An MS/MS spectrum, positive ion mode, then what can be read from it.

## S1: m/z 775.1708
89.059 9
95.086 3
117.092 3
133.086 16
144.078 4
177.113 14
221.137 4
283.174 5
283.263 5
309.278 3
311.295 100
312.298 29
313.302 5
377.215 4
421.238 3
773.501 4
Fragments with one fitting formula: 133.086 C6H13O3+, 89.059 C4H9O2+. Often a marker: 133.086 (polyethylene glycol unit); isomers are possible. It comes off at 446 s.

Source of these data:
Species: Homo sapiens
Instrument: maXis
Study design: Skin swab metabolomics from transplant recipients on immunosuppressant therapy. Swabs were taken from face, hand and axilla at two visits (clinic ). The design supports comparing body sites within the same subjects.
Sample metadata: clinical group: transplant recipients, chronic illness; time: lab visit; treatment: immunosuppressant therapy after organ transplant; extract: methanol 100%; side: Right; material: hand skin swab; method: reverse phase C18, ESI positive, maXis Impact HD
Dataset: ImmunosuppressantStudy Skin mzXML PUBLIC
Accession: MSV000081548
